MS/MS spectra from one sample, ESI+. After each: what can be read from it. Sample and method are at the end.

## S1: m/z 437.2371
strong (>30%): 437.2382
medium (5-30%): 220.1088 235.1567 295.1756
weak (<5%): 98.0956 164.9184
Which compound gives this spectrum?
[M+Na]+ of C18H38O10, probably Nonaethylene glycol, OCCOCCOCCOCCOCCOCCOCCOCCOCCO. Class: Organooxygen compounds. This ion alone may not settle the call. Estimated probability 0.88. RT 3.0 min.

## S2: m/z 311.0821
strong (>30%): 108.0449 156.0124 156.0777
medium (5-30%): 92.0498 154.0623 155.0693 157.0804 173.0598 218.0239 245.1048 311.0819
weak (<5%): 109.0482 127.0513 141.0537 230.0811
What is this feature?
[M+H]+ of C12H14N4O4S, probably Sulfadimethoxine, COc1cc(NS(=O)(=O)c2ccc(N)cc2)nc(OC)n1. Class: Benzene and substituted derivatives. Estimated probability 0.79. RT 3.9 min.
Structure candidates for C12H14N4O4S [M+H]+, most likely first: Sulfadimethoxine, COc1cc(NS(=O)(=O)c2ccc(N)cc2)nc(OC)n1 (79%) | sulphamoprine, COc1cc(OC)nc(NS(=O)(=O)c2ccc(N)cc2)n1 (9%) | Sulfadoxine, COc1ncnc(NS(=O)(=O)c2ccc(N)cc2)c1OC (5%) | none of these (7%)

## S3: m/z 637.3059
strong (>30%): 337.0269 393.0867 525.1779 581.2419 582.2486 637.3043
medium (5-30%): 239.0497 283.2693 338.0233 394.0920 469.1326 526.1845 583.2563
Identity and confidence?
Losses from the precursor: C4H8 to 581.2419. Ion formula probably C33H51O8P2+. Estimated probability 0.58. RT 8.3 min.
Structure candidates for C33H50O8P2 [M+H]+, most likely first: CC(C)(C)c1ccc(OP2(=O)OCC3(CO2)COP(=O)(Oc2ccc(C(C)(C)C)cc2C(C)(C)C)OC3)c(C(C)(C)C)c1 (47%) | none of these (53%)

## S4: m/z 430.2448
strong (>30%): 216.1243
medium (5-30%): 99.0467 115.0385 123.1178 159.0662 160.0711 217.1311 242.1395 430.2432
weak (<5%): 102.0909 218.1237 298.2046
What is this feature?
Fragment formulas: 298.2046 C16H28NO4+, 242.1395 C12H20NO4+, 216.1243 C10H18NO4+, 159.0662 C7H11O4+, 123.1178 C9H15+, 115.0385 C5H7O3+. [M+H]+ of C21H35NO8, probably COC(=O)CCC(=O)OCCN1C(C)(C)CC(OC(=O)CCC(=O)OC)CC1(C)C. Class: Carboxylic acids and derivatives. Estimated probability 0.78. RT 3.4 min.
Structure candidates for C21H35NO8 [M+H]+, most likely first: COC(=O)CCC(=O)OCCN1C(C)(C)CC(OC(=O)CCC(=O)OC)CC1(C)C (78%) | none of these (22%)

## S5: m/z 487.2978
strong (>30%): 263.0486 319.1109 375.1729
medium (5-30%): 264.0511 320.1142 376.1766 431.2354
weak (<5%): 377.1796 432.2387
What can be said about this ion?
Losses from the precursor: C4H8 to 431.2354. Peaks explained: 431.2354 C25H36O4P+, 375.1729 C21H28O4P+, 319.1109 C17H20O4P+. Tentatively CC(C)(C)c1cc2c(c(C(C)(C)C)c1)OP(=O)(O)Oc1c(cc(C(C)(C)C)cc1C(C)(C)C)C2 (C29H43O4P, [M+H]+). Class: Organic phosphoric acids and derivatives. Estimated probability 0.58. RT 7.7 min.
Structure candidates for C29H43O4P [M+H]+, most likely first: CC(C)(C)c1cc2c(c(C(C)(C)C)c1)OP(=O)(O)Oc1c(cc(C(C)(C)C)cc1C(C)(C)C)C2 (58%) | none of these (42%)

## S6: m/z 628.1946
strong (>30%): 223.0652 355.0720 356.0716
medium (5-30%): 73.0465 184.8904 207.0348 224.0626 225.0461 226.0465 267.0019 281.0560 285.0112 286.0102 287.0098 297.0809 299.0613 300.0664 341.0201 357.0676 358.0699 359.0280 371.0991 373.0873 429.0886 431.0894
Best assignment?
Reads as siloxane background ion. Estimated probability 0.95. RT 9.1 min.

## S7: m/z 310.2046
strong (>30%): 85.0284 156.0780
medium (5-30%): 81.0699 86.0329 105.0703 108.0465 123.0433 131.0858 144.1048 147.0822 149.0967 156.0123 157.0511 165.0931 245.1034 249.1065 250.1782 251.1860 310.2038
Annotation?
Ion formula probably C17H28NO4+. A better scan would help confirm this. Estimated probability 0.84. RT 4.0 min.

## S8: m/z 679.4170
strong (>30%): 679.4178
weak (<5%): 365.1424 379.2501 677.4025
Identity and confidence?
Ion formula probably C39H60NaO8+. RT 8.2 min.

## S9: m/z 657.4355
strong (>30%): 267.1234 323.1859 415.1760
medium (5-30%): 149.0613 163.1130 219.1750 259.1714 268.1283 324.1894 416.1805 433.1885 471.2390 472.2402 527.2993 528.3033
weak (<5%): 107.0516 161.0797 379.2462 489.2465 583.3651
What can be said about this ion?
Tentatively CC(C)(C)c1cc(CCC(=O)OCC(CO)(CO)COC(=O)CCc2cc(C(C)(C)C)c(O)c(C(C)(C)C)c2)cc(C(C)(C)C)c1O (C39H60O8, [M+H]+). Estimated probability 0.65. RT 8.2 min.
Structure candidates for C39H60O8 [M+H]+, most likely first: CC(C)(C)c1cc(CCC(=O)OCC(CO)(CO)COC(=O)CCc2cc(C(C)(C)C)c(O)c(C(C)(C)C)c2)cc(C(C)(C)C)c1O (65%) | CC(C)(C)c1cc(CCC(=O)OCC(C)(COC(=O)CCc2cc(C(C)(C)C)c(O)c(C(C)(C)C)c2)C(O)O)cc(C(C)(C)C)c1O (7%) | none of these (28%)

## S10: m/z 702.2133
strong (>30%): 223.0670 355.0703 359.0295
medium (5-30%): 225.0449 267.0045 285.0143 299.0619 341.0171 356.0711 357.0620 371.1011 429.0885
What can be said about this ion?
Reads as siloxane background ion. Estimated probability 0.95. RT 9.6 min.

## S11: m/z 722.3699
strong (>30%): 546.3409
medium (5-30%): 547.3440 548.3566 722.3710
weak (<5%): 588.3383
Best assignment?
Losses from the precursor: C6H8O6 to 546.3409. Likely formula C35H57NO13 ([M+Na]+, ion C35H57NNaO13+). This ion alone may not settle the call. Estimated probability 0.85. RT 4.3 min.

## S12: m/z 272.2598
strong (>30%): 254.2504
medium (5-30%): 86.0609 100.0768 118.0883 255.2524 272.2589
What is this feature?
Losses from the precursor: H2O to 254.2504. Assigned ions: 254.2504 C16H32NO+, 100.0768 C5H10NO+. Likely formula C16H33NO2 ([M+H]+, ion C16H34NO2+). Estimated probability 0.81. RT 5.4 min.
Structure candidates for C16H33NO2 [M+H]+, most likely first: CCCCCCCCCCCCN1CCOC(O)C1 (in silico) (11%) | none of these (89%)

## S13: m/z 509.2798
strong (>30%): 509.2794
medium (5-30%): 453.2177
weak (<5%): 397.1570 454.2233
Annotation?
Losses from the precursor: C4H8 to 453.2177. Tentatively CC(C)(C)c1cc2c(c(C(C)(C)C)c1)OP(=O)(O)Oc1c(cc(C(C)(C)C)cc1C(C)(C)C)C2 (C29H43O4P, [M+Na]+). This ion alone may not settle the call. Estimated probability 0.53. RT 7.7 min.

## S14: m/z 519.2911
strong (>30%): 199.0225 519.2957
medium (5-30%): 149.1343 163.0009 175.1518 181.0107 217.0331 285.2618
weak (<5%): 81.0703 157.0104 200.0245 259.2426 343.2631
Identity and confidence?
Fragment formulas: 285.2618 C21H33+, 181.0107 C6H6NaO5+, 163.0009 C6H4NaO4+. [M+Na]+ of C27H44O8; probably Pregnanediol glucuronide, CC(O)C1CCC2C3CCC4CC(OC5OC(C(=O)O)C(O)C(O)C5O)CCC4(C)C3CCC12C or a near isomer. Estimated probability 0.71. RT 5.1 min.
Structure candidates for C27H44O8 [M+Na]+, most likely first: Pregnanediol glucuronide, CC(O)C1CCC2C3CCC4CC(OC5OC(C(=O)O)C(O)C(O)C5O)CCC4(C)C3CCC12C (71%) | none of these (29%)

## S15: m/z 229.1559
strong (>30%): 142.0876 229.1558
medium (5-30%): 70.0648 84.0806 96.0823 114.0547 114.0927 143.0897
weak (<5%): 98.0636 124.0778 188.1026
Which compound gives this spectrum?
Assigned ions: 142.0876 C7H12NO2+, 70.0648 C4H8N+. Tentatively Tmap, CC(C(=O)N1CCCC1C(=O)[O-])[N+](C)(C)C (C11H21N2O3, [M]+). Estimated probability 0.67. RT 0.3 min.
Structure candidates, most likely first: Tmap, CC(C(=O)N1CCCC1C(=O)[O-])[N+](C)(C)C as [M]+ (67%) | C[N+](C)(C)CCC(=O)N1CCCC1C(=O)O as [M]+ (in silico) (3%) | none of these (30%)

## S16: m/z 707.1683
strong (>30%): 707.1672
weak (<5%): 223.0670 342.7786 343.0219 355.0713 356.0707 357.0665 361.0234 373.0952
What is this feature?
Reads as siloxane background ion. A better scan would help confirm this. Estimated probability 0.93. RT 9.6 min.

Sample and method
Instrument: maXis
Method: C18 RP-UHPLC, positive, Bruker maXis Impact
Run type: blank
Study: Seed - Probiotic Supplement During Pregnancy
